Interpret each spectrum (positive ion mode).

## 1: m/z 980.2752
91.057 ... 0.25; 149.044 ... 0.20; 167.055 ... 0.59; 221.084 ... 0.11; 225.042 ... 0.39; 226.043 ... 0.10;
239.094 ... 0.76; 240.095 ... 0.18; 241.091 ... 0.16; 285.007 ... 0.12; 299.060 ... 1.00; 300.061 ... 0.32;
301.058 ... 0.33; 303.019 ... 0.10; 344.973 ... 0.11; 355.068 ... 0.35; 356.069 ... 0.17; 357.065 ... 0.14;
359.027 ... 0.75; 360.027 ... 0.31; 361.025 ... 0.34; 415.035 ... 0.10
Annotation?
Likely siloxane background ion. It comes off at 696 s.

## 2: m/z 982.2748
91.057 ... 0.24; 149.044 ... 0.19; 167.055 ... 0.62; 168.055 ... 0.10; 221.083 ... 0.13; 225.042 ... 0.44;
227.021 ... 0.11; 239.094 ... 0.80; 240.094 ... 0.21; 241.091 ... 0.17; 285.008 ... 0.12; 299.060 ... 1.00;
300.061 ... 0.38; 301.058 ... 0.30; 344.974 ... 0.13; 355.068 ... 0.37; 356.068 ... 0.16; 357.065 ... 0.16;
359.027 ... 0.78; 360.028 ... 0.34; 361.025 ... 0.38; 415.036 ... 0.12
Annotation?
Likely siloxane background ion. It comes off at 680 s.

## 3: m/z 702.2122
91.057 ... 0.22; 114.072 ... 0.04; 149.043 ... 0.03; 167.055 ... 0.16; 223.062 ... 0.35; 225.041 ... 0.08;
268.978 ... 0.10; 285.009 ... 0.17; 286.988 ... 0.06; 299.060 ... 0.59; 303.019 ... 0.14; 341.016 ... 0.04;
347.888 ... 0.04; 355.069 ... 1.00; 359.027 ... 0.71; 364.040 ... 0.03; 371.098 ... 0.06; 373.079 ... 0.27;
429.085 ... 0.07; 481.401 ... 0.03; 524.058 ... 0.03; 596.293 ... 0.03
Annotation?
Likely siloxane background ion. It comes off at 691 s.

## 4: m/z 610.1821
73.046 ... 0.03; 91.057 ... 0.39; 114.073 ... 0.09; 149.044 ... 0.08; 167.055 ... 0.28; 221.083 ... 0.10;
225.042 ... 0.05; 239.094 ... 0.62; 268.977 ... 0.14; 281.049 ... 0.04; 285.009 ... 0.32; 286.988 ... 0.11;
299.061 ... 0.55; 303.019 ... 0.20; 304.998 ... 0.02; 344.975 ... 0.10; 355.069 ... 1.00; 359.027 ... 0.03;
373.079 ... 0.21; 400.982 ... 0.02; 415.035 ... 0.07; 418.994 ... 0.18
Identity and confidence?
Likely siloxane background ion. It comes off at 696 s.

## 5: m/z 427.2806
57.958 ... 0.01; 105.858 ... 0.01; 171.005 ... 0.03; 189.016 ... 0.01 C8H6NaO4+; 227.079 ... 0.01; 301.139 ... 0.11 C16H22NaO4+;
315.122 ... 0.02; 315.155 ... 0.11 C17H24NaO4+; 326.045 ... 0.01; 349.989 ... 0.01; 427.281 ... 1.00 C25H40NaO4+ precursor
Which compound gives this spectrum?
Tentatively 2-O-(6-methylheptyl) 1-O-nonyl benzene-1,2-dicarboxylate, CCCCCCCCCOC(=O)c1ccccc1C(=O)OCCCCCC(C)C or a related isomer (C25H40O4, [M+Na]+). Likely class: Benzene and substituted derivatives. Another ion of the same compound would help confirm this. It comes off at 690 s.

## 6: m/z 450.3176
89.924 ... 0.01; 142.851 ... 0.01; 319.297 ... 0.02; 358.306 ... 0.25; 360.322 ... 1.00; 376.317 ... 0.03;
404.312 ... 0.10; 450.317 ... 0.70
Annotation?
Ranked ion formulas (unconfirmed): C24H45NNaO5+ 0.23. It comes off at 687 s.

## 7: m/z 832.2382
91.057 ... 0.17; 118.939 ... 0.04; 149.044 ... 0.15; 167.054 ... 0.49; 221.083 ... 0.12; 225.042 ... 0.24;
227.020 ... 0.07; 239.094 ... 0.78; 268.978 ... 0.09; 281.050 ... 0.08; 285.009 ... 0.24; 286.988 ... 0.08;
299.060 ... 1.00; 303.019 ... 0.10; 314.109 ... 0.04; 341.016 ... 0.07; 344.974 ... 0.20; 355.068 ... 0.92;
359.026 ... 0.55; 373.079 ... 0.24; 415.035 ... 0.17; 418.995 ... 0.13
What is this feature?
Likely siloxane background ion. It comes off at 679 s.

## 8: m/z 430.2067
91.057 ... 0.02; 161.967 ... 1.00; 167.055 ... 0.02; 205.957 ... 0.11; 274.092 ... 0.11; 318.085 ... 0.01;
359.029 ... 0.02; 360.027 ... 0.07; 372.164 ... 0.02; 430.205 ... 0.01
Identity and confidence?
Ranked ion formulas (unconfirmed): C21H36NO4S2+ 0.13. It comes off at 678 s.

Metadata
MS platform: Q Exactive
Study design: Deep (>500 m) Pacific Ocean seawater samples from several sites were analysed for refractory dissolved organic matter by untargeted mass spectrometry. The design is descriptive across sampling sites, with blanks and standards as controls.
Run type: blank
Data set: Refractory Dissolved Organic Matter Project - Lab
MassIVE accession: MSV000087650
